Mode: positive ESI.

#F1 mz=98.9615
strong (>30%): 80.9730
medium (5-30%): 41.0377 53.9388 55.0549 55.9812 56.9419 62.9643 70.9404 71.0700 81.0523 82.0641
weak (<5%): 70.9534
Likely inorganic or metal-containing ion.

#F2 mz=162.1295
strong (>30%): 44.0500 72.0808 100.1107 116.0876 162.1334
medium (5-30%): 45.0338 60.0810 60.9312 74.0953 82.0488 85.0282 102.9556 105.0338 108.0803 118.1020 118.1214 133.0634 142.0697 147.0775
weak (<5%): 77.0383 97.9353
Mass differences fit C2H6O to 116.0876. Small ions: 72.0808 C4H10N+, 60.0810 C3H10N+, 44.0500 C2H6N+.

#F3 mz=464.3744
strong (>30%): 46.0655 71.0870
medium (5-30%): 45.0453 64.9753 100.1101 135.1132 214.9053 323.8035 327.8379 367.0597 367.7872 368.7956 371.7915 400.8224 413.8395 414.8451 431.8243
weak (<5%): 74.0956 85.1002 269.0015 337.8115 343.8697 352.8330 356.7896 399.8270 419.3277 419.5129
Tentative composition C28H50NO4+.

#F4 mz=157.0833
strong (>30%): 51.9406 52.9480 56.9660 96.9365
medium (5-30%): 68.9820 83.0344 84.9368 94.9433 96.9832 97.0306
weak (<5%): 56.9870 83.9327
Likely inorganic or metal-containing ion.

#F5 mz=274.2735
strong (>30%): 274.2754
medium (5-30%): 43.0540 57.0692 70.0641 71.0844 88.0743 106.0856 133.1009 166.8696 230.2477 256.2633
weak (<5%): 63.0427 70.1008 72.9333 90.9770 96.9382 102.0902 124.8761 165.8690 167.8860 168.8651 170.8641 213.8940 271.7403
Mass differences fit H2O to 256.2633. Small ions: 106.0856 C4H12NO2+, 57.0692 C4H9+, 43.0540 C3H7+.

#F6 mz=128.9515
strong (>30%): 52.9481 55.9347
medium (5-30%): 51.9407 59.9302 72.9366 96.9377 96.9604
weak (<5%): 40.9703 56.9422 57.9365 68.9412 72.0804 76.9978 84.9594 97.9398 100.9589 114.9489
Likely inorganic or metal-containing ion.

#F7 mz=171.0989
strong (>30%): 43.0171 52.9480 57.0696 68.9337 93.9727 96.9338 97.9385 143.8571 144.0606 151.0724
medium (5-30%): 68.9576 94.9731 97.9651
Small ions: 57.0696 C4H9+, 43.0171 C2H3O+.

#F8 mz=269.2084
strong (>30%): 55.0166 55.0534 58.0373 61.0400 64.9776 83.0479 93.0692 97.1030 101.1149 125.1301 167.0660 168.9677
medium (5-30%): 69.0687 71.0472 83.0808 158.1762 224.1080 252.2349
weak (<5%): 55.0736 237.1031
Small ions: 93.0692 C7H9+, 55.0534 C4H7+.

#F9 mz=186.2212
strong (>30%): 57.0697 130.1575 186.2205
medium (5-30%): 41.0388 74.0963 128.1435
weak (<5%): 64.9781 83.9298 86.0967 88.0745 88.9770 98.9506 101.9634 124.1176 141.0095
Tentative composition C12H28N+. The call may need more than this one scan.
Peak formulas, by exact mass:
186.2205 = precursor
128.1435 = C8H18N+
86.0967 = C5H12N+
74.0963 = C4H12N+
57.0697 = C4H9+
41.0388 = C3H5+

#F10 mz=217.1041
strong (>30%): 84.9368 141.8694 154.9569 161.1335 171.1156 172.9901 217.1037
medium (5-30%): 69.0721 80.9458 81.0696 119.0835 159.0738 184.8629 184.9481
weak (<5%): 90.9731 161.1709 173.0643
Small ions: 171.1156 C13H15+, 81.0696 C6H9+.

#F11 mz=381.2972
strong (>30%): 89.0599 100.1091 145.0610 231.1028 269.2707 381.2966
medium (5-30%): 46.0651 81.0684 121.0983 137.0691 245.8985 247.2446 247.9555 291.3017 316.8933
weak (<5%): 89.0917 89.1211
Small ions: 89.0599 C4H9O2+, 46.0651 C2H8N+. Often a marker: 89.0599 (polyethylene glycol unit); isomers are possible.

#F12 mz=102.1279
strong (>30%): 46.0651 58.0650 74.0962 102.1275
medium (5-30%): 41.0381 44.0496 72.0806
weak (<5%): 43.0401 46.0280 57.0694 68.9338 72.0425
[M+H]+ of C6H15N, probably Triethylamine, CCN(CC)CC. Likely class: Organonitrogen compounds.
Peak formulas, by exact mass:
102.1275 = precursor
74.0962 = C4H12N+
72.0806 = C4H10N+
58.0650 = C3H8N+
46.0651 = C2H8N+
44.0496 = C2H6N+
41.0381 = C3H5+
Possible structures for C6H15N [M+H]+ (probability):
0.80 Triethylamine, CCN(CC)CC
0.20 something else

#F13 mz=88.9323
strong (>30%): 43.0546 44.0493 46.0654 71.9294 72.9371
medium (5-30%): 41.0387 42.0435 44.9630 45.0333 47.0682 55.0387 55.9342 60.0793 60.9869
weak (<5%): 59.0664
Reads as iron adduct ion (FeHO2+).

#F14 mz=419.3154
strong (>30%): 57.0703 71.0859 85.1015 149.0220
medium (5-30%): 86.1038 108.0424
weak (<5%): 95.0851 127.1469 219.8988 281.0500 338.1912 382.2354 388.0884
Tentative composition C26H43O4+. The call may need more than this one scan.
Peak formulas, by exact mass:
149.0220 = C8H5O3+
127.1469 = C9H19+
85.1015 = C6H13+
71.0859 = C5H11+
57.0703 = C4H9+

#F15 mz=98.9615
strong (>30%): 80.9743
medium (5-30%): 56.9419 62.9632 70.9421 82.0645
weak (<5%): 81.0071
Likely inorganic or metal-containing ion.

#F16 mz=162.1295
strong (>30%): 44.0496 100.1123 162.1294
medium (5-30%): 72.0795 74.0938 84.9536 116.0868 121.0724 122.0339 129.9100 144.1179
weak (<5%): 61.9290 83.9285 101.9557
Mass differences fit H2O to 144.1179, C2H6O to 116.0868. Small ions: 100.1123 C6H14N+, 44.0496 C2H6N+.

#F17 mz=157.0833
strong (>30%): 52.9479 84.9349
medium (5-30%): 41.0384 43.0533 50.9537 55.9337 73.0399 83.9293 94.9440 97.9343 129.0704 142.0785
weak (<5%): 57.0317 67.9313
Small ions: 43.0533 C3H7+.

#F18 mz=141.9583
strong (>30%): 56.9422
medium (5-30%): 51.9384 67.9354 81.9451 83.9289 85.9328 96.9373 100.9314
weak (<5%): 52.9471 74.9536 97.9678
Likely inorganic or metal-containing ion.

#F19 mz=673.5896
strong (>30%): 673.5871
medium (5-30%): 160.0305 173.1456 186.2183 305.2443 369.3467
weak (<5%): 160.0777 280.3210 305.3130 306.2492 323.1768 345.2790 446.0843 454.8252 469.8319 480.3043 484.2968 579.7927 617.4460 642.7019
Tentatively the lipid CE 18:1 (C45H78O2, [M+Na]+).

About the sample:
Organism or sample type: Homo sapiens
Acquired on: 6545 Q-TOF LC/MS
Study: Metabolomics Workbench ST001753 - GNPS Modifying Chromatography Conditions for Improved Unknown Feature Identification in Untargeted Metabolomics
Tags: GNPS
Repository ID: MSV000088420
